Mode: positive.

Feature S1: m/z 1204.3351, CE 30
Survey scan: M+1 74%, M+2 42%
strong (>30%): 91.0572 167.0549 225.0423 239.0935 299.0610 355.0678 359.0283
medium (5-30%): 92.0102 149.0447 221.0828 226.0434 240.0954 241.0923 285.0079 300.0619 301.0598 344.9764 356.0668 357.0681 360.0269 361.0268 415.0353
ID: Reads as siloxane background ion. tR 22.6 min.

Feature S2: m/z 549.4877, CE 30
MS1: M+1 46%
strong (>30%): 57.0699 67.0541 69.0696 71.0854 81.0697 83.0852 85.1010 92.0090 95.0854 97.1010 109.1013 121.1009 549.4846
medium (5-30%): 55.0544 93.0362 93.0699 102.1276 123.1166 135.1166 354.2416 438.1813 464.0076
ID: Likely formula C35H66O5 ([M+H-H2O]+, ion C35H65O4+). Likely class: Glycerolipids. A better scan would help confirm this. tR 22.0 min.
Peaks: 549.4846 = C35H65O4+ (precursor); 135.1166 = C10H15+; 123.1166 = C9H15+; 121.1009 = C9H13+; 109.1013 = C8H13+; 97.1010 = C7H13+; 95.0854 = C7H11+; 93.0699 = C7H9+; 85.1010 = C6H13+; 83.0852 = C6H11+; 81.0697 = C6H9+; 71.0854 = C5H11+; 69.0696 = C5H9+; 67.0541 = C5H7+; 57.0699 = C4H9+; 55.0544 = C4H7+

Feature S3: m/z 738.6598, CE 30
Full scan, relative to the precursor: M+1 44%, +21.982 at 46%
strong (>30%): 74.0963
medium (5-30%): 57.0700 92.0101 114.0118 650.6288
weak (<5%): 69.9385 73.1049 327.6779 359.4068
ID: Ion formula probably C45H88NO6+. tR 22.5 min.
Peaks: 57.0700 = C4H9+

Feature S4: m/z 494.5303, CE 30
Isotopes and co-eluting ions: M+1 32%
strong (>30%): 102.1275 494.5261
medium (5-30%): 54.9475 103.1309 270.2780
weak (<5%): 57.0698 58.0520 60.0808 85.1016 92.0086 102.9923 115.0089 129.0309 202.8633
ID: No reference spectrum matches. Formula: undetermined. Low-mass fragments fit 102.1275 C6H16N+, 60.0808 C3H10N+, 57.0698 C4H9+. tR 23.1 min.

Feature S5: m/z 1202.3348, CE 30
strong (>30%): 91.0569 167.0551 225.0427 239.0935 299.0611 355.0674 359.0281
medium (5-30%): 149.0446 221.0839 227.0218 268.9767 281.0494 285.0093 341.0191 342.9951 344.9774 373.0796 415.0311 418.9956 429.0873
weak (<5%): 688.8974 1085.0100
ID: Reads as siloxane background ion. tR 22.6 min.

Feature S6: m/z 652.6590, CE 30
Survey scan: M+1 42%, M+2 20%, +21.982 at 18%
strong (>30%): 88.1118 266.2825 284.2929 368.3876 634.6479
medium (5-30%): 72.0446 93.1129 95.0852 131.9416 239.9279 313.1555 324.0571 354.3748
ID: Likely formula C42H85NO3 ([M+H]+, ion C42H86NO3+). Likely class: Sphingolipids. tR 23.3 min.
Peaks: 634.6479 = C42H84NO2+ (loss of H2O); 368.3876 = C24H50NO+; 95.0852 = C7H11+; 88.1118 = C5H14N+; 72.0446 = C3H6NO+

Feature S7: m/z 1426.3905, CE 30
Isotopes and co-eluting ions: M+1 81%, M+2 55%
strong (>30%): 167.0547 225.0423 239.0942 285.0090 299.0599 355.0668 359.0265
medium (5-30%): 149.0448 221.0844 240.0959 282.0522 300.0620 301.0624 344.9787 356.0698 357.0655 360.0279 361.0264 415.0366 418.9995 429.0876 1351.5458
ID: Reads as siloxane background ion. tR 23.2 min.

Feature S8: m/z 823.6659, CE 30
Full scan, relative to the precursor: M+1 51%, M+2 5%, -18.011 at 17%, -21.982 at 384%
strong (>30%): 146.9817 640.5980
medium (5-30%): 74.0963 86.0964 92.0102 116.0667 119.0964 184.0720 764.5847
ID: Probably SM 41:1;O2, C46H93N2O6P, as [M+Na]+. A better scan would help confirm this. tR 22.0 min.
Peaks: 640.5980 = C41H79NNaO2+ (loss of C5H14NO4P); 146.9817 = C2H5NaO4P+; 92.0102 = C3H3NNaO+; 86.0964 = C5H12N+; 74.0963 = C4H12N+

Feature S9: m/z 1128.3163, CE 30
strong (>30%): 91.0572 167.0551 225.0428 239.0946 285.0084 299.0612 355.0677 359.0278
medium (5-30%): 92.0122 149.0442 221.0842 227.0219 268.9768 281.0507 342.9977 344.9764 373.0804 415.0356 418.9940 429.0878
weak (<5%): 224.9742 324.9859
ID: Reads as siloxane background ion. tR 22.4 min.

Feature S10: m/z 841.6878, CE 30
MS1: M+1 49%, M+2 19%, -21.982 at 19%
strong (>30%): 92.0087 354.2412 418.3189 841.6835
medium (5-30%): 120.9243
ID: Ion formula probably C51H94NaO7+. Another ion of the same compound would help confirm this. tR 22.3 min.

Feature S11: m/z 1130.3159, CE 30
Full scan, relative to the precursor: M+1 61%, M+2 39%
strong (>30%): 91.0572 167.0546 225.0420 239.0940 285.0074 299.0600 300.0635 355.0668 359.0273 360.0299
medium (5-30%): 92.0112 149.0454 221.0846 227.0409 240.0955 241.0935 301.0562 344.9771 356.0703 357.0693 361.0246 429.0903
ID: Reads as siloxane background ion. tR 22.4 min.

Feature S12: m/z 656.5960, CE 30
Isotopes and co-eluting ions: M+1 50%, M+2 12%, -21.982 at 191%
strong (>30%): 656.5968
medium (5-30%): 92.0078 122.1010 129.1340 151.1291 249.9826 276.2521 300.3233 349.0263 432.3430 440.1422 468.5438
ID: Ion formula C41H79NNaO3+; adduct and structure open. Another ion of the same compound would help confirm this. tR 22.2 min.

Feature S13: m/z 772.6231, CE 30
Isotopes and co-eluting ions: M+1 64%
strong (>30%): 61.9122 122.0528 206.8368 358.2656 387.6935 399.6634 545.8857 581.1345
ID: Ion formula probably C44H87NO7P+. A better scan would help confirm this. Much of the strong signal is not assigned to this ion. tR 22.5 min.

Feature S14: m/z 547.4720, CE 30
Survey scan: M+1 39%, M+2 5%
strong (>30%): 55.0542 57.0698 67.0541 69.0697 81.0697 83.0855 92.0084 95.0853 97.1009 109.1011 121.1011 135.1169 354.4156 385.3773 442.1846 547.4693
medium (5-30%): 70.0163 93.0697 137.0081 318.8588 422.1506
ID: Ion formula C35H63O4+; adduct and structure open. Likely class: Glycerolipids. tR 22.3 min.
Peaks: 547.4693 = C35H63O4+ (precursor); 135.1169 = C10H15+; 121.1011 = C9H13+; 109.1011 = C8H13+; 97.1009 = C7H13+; 95.0853 = C7H11+; 93.0697 = C7H9+; 83.0855 = C6H11+; 81.0697 = C6H9+; 69.0697 = C5H9+; 67.0541 = C5H7+; 57.0698 = C4H9+; 55.0542 = C4H7+

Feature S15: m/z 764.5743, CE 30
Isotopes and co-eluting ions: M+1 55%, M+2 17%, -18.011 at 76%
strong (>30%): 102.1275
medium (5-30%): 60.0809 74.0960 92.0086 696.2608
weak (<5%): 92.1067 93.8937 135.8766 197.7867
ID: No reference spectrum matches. Formula: undetermined. Low-mass fragments fit 102.1275 C6H16N+, 74.0960 C4H12N+, 60.0809 C3H10N+. tR 22.7 min.

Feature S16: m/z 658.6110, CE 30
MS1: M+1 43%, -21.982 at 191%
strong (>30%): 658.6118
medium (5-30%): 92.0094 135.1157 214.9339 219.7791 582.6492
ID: Ion formula C41H81NNaO3+; adduct and structure open. Another ion of the same compound would help confirm this. tR 22.8 min.

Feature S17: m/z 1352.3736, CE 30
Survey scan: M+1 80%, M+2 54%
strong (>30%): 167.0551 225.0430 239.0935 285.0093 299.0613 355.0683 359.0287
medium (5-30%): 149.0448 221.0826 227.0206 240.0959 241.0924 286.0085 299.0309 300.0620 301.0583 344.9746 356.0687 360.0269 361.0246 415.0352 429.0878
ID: Reads as siloxane background ion. tR 23.0 min.

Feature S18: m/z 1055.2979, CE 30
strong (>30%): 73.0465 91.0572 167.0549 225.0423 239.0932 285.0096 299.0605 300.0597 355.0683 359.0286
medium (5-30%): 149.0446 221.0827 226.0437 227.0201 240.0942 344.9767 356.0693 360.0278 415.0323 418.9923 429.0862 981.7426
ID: Reads as siloxane background ion. tR 22.1 min.

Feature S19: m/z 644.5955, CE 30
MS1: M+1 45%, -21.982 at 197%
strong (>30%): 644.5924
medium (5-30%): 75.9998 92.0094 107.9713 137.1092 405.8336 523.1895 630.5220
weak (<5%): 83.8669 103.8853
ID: Ion formula C40H79NNaO3+; adduct and structure open. Another ion of the same compound would help confirm this. tR 22.5 min.

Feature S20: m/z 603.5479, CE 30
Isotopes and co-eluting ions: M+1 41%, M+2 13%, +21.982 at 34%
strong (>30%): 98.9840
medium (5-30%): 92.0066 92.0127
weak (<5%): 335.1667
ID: Ion formula probably C36H76O4P+. Likely class: Organic phosphoric acids and derivatives. tR 22.5 min.
Ranked candidates for C36H75O4P [M+H]+: Distearyl phosphate, CCCCCCCCCCCCCCCCCCOP(=O)(O)OCCCCCCCCCCCCCCCCCC (0.27); other (0.73)
Peaks: 98.9840 = H4O4P+

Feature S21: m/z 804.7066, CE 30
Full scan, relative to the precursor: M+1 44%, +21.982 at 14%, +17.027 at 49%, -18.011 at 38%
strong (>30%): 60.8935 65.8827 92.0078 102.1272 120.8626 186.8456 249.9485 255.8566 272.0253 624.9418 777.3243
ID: Ion formula probably C50H94NO6+. A better scan would help confirm this. Much of the strong signal is not assigned to this ion. tR 23.3 min.

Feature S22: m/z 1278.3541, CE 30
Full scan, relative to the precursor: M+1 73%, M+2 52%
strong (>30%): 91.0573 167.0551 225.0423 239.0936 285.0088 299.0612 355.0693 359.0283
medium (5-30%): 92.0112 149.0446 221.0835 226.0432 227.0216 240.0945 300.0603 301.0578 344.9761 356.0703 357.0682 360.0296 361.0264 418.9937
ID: Reads as siloxane background ion. tR 22.8 min.

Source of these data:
Organism or sample type: Mus musculus
Instrument: Thermo Q Exactive Orbitrap
Treatment: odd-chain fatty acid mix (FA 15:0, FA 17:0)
Dose: 100 uM
Time: 96 h
Genotype: wild type
Material: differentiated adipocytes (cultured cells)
Strain: 3T3-L1
Dataset: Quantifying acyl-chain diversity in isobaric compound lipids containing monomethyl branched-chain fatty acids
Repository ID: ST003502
